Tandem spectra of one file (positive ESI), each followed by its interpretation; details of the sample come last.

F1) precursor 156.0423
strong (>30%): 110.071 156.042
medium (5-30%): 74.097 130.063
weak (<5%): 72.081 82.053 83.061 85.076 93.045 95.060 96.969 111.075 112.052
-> Reads as inorganic or metal-containing ion. A better scan would help confirm this. (p = 0.78). Retention time: 0.2 min.

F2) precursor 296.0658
strong (>30%): 104.107 [C5H14NO+ choline] 236.993 [C5H11KO6P+ from *CCOP(=O)([O-])OCC(O)CO]
medium (5-30%): 86.097 [C5H12N+] 296.066 [precursor]
weak (<5%): 105.110 169.986
-> Likely Glycero-3-phosphocholine, C[N+](C)(C)CCOP(=O)([O-])OCC(O)CO (C8H20NO6P, [M+K]+). Class: Glycerophospholipids. (p = 0.87). Retention time: 0.3 min.
Candidates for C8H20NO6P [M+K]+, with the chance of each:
Glycero-3-phosphocholine, C[N+](C)(C)CCOP(=O)([O-])OCC(O)CO 0.87
not listed 0.13

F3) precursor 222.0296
strong (>30%): 86.097 [C5H12N+] 134.027 162.956 [C2H5KO4P+ (loss of C3H9N)] 222.029 [precursor]
medium (5-30%): 88.022 104.107 [C5H14NO+] 195.936 197.952 198.953 199.952 199.990 215.963 217.963
weak (<5%): 56.050 70.066 71.073 87.100 119.996 163.075 181.979 184.013 216.965
-> [M+K]+ of C5H14NO4P; best candidate, uncertain: Phosphocholine, C[N+](C)(C)CCOP(=O)([O-])O. (p = 0.62). Retention time: 0.3 min.
Candidates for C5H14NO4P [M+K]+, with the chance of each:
Phosphocholine, C[N+](C)(C)CCOP(=O)([O-])O 0.62
not listed 0.38

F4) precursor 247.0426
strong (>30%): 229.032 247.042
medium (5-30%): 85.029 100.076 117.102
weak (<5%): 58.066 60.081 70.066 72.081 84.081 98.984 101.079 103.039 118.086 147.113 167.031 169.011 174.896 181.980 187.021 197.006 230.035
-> Precursor loses H2O to 229.032. Formula candidates: C5H15N2O5S2+ 0.19. Retention time: 0.3 min.

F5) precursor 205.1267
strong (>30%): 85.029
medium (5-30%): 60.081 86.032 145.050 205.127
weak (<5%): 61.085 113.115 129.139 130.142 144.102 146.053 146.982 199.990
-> Tentatively Acetylcarnitine, CC(=O)OC(CC(=O)O)C[N+](C)(C)C or a related isomer (C9H18NO4, [M]+). The selected precursor is its M+1 isotope peak. (p = 0.65). Retention time: 0.3 min.

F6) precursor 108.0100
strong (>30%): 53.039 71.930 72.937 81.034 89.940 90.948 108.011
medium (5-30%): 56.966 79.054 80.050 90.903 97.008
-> No confident match or formula. Retention time: 0.3 min.

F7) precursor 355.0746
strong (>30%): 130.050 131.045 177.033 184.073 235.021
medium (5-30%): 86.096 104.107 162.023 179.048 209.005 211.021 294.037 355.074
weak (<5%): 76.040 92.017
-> Formula candidates: C18H15N2O4S+ 0.87. Top candidate: [M+H]+ of C18H14N2O4S. If C18H15N2O4S+: fragment formulas: 211.021 C13H7OS+, 162.023 C5H8NO3S+, 131.045 C4H7N2O3+, 130.050 C5H8NO3+, 92.017 C2H6NOS+, 76.040 C2H6NO2+. Retention time: 0.3 min.

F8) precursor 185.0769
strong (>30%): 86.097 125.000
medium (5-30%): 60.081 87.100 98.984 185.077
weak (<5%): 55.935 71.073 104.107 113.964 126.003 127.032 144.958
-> [M]+ of C5H15NO4P: Phosphocholine, C[N+](C)(C)CCOP(=O)([O-])O. The selected precursor is its M+1 isotope peak. (p = 0.90). Retention time: 0.3 min.

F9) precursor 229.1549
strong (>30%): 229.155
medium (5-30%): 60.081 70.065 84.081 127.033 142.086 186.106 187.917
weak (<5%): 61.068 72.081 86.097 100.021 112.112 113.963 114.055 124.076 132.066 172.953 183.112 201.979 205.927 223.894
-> Ion formula C11H21N2O3+; adduct and structure open. A better scan would help confirm this. Retention time: 0.4 min.

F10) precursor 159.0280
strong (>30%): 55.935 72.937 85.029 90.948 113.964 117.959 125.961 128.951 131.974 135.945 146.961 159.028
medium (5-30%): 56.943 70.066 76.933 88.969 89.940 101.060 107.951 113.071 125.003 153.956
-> Reads as inorganic or metal-containing ion. (p = 0.80). Retention time: 0.4 min.

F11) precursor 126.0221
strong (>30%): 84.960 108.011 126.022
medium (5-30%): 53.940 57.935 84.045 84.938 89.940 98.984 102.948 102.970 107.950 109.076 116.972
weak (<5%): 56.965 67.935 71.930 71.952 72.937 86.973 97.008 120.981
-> Ion formula C2H8NO3S+; adduct and structure open. Retention time: 0.4 min.

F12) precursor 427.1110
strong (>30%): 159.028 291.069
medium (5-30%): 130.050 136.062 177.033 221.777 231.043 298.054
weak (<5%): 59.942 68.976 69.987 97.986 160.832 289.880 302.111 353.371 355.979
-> Not annotated. Retention time: 0.4 min.

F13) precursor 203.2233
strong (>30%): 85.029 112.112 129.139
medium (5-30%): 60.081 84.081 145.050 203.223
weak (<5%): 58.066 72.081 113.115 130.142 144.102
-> [M+H]+ of C10H26N4: Spermine, NCCCNCCCCNCCCN. Much of the strong signal is not assigned to this ion. Retention time: 0.4 min.

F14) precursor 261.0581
strong (>30%): 85.029 [C4H5O2+] 261.058 [precursor]
medium (5-30%): 98.984 109.029 [C6H5O2+] 215.140 229.032 [C7H10NaO7+ (loss of CH4O)]
weak (<5%): 81.034 [C5H5O+] 84.081 86.097 145.049 [C6H9O4+] 154.162 164.915 169.011 [C5H6NaO5+ (loss of C3H8O3)] 173.064 237.909 243.047 [C8H12NaO7+ (loss of H2O)] 256.885
-> Likely formula C8H14O8 ([M+Na]+, ion C8H14NaO8+). A better scan would help confirm this. (p = 0.78). Retention time: 0.4 min.
Candidates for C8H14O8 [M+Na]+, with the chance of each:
mucic acid dimethyl ester, COC(=O)C(O)C(O)C(O)C(O)C(=O)OC 0.15
not listed 0.85

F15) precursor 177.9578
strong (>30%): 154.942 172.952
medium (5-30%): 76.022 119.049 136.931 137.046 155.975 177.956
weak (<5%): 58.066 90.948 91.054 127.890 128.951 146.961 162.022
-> Reads as inorganic or metal-containing ion. (p = 0.80). Retention time: 0.4 min.

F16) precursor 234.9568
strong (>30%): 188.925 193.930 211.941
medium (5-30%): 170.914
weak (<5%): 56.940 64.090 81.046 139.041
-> Reads as inorganic or metal-containing ion. (p = 0.80). Retention time: 0.4 min.

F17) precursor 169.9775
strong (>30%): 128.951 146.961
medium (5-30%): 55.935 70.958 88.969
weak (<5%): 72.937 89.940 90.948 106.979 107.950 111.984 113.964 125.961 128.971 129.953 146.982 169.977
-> Reads as inorganic or metal-containing ion. (p = 0.80). Retention time: 0.4 min.

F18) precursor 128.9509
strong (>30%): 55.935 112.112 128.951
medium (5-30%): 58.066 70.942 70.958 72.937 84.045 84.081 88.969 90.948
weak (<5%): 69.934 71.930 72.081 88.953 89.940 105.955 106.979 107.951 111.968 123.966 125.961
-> Reads as inorganic or metal-containing ion. (p = 0.80). Retention time: 0.5 min.

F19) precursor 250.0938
strong (>30%): 136.062 [C5H6N5+]
medium (5-30%): 203.939 226.954 250.094 [precursor]
weak (<5%): 137.066 188.925 208.945 222.045
-> Ion formula probably C10H12N5O3+. A better scan would help confirm this. (p = 0.70). Retention time: 0.5 min.
Candidates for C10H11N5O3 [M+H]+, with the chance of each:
Nc1ncnc2c1ncn2C1OC(CO)C2OC21 0.10
2-(6-aminopurin-9-yl)-5-methylideneoxolane-3,4-diol, C=C1OC(n2cnc3c(N)ncnc32)C(O)C1O 0.04
2-(6-aminopurin-9-yl)-5-methyl-2,3-dihydrofuran-3,4-diol, CC1=C(O)C(O)C(n2cnc3c(N)ncnc32)O1 0.03
not listed 0.83

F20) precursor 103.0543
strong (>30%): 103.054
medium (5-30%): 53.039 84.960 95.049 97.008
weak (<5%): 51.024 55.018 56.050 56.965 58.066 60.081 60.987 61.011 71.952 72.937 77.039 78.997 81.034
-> Ion formula C8H7+; adduct and structure open. This ion alone may not settle the call. Retention time: 0.5 min.

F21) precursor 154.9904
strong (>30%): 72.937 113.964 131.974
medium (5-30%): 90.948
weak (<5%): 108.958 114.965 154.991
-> Reads as inorganic or metal-containing ion. (p = 0.80). Retention time: 0.6 min.

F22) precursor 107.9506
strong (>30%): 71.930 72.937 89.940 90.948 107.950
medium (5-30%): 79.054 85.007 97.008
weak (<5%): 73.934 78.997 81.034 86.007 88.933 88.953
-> Reads as inorganic or metal-containing ion. (p = 0.80). Retention time: 0.6 min.

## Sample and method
Sample origin: Mus musculus
Instrument: Q Exactive
This injection: extract: methanol-water (1:1); method: C18 reverse phase, positive ESI, Q Exactive; material: ovary; sex: female
Dataset: ABX 3D Mouse Plates 17-21
Repository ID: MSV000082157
